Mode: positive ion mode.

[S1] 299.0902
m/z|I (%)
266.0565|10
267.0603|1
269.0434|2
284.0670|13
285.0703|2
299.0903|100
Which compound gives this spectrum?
[M+H]+ of C17H14O5; probably 5-hydroxy-6,7-dimethoxyflavone, COc1cc2oc(-c3ccccc3)cc(=O)c2c(O)c1OC or a near isomer. Confidence 0.72. Observed at 6.7 min.
Fragment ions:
266.0565 C16H10O4+•
269.0434 C15H9O5+ (C2H6 lost)
284.0670 C16H12O5+•
299.0903 precursor
Possible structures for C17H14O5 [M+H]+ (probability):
5-hydroxy-6,7-dimethoxyflavone, COc1cc2oc(-c3ccccc3)cc(=O)c2c(O)c1OC: 0.27
none of these: 0.73

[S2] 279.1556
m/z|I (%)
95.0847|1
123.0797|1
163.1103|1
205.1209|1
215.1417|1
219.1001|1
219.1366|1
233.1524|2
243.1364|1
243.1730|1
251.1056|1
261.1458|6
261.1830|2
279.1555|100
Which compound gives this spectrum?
Losses from the precursor: H2O to 261.1458. Fragments with one fitting formula: 123.0797 C8H11O+, 95.0847 C7H11+. Observed at 6.7 min.

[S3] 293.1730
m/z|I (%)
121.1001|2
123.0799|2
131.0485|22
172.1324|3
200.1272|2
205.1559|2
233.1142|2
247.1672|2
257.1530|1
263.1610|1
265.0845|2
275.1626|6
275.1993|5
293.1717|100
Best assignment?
Losses from the precursor: H2O to 275.1626, CH2O2 to 247.1672. Fragments with one fitting formula: 172.1324 C9H18NO2+, 123.0799 C8H11O+. Observed at 6.9 min.

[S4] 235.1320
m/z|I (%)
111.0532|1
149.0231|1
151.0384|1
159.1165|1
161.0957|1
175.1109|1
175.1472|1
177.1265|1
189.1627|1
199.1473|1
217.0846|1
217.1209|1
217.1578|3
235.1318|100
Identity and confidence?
Ion formula C14H19O3+; adduct and structure open. Confidence 0.99. Observed at 7.0 min.
Fragment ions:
149.0231 C8H5O3+ (C6H14 lost)
151.0384 C8H7O3+ (C6H12 lost)
159.1165 C12H15+ (C2H4O3 lost)
161.0957 C11H13O+ (C3H6O2 lost)
175.1109 C12H15O+ (C2H4O2 lost)
177.1265 C12H17O+ (C2H2O2 lost)
217.1209 C14H17O2+ (H2O lost)
235.1318 precursor

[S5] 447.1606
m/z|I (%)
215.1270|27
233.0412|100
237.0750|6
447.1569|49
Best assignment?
Best ion formula, uncertain: C21H28NaO9+. Another ion of the same compound would help confirm this. Confidence 0.62. Observed at 6.9 min.
Fragment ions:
215.1270 C11H19O4+
233.0412 C10H10NaO5+
237.0750 C12H13O5+
447.1569 precursor

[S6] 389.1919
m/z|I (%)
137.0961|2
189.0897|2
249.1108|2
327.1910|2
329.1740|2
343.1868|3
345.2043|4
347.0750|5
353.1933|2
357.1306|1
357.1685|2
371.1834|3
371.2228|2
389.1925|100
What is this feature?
Likely formula C20H30O6 ([M+Na]+, ion C20H30NaO6+). Observed at 7.2 min.

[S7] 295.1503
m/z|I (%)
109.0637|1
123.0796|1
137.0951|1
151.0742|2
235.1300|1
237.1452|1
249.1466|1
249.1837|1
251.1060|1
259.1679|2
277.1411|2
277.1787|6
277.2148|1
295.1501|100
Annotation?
Best ion formula, uncertain: C14H24NaO5+. This scan alone may not settle the call. Observed at 6.9 min.

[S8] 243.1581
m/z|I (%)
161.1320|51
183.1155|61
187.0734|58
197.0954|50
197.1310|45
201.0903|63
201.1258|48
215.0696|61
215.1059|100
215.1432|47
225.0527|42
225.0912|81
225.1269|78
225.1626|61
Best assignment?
Ion formula C13H23O4+; adduct and structure open. Another ion of the same compound would help confirm this. Observed at 6.7 min.

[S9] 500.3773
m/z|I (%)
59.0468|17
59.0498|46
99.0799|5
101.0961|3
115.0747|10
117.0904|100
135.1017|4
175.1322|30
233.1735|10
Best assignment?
[M+NH4]+ of C24H50O9, probably PPG (8), CC(O)COC(C)COC(C)COC(C)COC(C)COC(C)COC(C)COC(C)CO. Likely class: Organooxygen compounds. Confidence 0.85. Observed at 7.2 min.
Fragment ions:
59.0498 C3H7O+
99.0799 C6H11O+
115.0747 C6H11O2+
117.0904 C6H13O2+
175.1322 C9H19O3+
233.1735 C12H25O4+
Possible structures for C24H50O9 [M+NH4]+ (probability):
PPG (8), CC(O)COC(C)COC(C)COC(C)COC(C)COC(C)COC(C)COC(C)CO: 0.85
none of these: 0.15

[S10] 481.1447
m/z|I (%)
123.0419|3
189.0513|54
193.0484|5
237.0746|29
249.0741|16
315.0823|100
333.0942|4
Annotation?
Likely formula C24H26O9 ([M+Na]+, ion C24H26NaO9+). Confidence 0.90. Observed at 6.9 min.
Fragment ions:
189.0513 C9H10NaO3+
193.0484 C10H9O4+
237.0746 C12H13O5+
249.0741 C13H13O5+
315.0823 C15H16NaO6+
Possible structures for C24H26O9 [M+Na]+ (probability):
COc1cc(C(C)=O)ccc1OC1OC(COC(=O)C=Cc2ccccc2)C(O)C(O)C1O: 0.11
none of these: 0.89

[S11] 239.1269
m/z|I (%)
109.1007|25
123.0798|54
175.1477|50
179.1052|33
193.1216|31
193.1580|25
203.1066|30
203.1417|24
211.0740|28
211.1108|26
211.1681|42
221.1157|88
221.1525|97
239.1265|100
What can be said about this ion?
Likely formula C13H18O4 ([M+H]+, ion C13H19O4+). Confidence 0.83. Observed at 6.7 min.
Fragment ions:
109.1007 C8H13+
123.0798 C8H11O+
179.1052 C11H15O2+ (C2H4O2 lost)
193.1216 C12H17O2+ (CH2O2 lost)
203.1066 C13H15O2+ (2 H2O lost)
221.1157 C13H17O3+ (H2O lost)
239.1265 precursor

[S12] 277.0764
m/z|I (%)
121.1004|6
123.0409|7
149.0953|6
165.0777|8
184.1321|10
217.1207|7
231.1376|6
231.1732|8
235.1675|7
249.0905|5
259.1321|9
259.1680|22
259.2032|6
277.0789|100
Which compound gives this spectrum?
Unassigned. Observed at 7.2 min.

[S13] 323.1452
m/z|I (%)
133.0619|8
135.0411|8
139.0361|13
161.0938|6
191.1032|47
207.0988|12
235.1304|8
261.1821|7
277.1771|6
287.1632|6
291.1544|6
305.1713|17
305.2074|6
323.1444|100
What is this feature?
Likely formula C15H24O6 ([M+Na]+, ion C15H24NaO6+). Confidence 0.84. Observed at 6.8 min.
Fragment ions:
133.0619 C7H10NaO+
135.0411 C6H8NaO2+
139.0361 C5H8NaO3+
161.0938 C9H14NaO+
191.1032 C10H16NaO2+
207.0988 C10H16NaO3+
235.1304 C12H20NaO3+ (C3H4O3 lost)
323.1444 precursor

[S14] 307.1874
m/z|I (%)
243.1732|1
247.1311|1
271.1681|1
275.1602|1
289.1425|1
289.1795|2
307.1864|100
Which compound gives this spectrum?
Best ion formula, uncertain: C16H28NaO4+. This scan alone may not settle the call. Observed at 6.9 min.

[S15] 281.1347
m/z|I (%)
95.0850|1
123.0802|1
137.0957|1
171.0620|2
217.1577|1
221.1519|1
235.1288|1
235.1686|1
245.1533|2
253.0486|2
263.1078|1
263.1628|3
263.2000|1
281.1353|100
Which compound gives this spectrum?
Best ion formula, uncertain: C13H22NaO5+. The call may need more than this one scan. Observed at 7.2 min.

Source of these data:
Source given for the study: environmental samples
Instrument: LTQ Orbitrap Elite
Material: sea spray aerosol on filter
Project: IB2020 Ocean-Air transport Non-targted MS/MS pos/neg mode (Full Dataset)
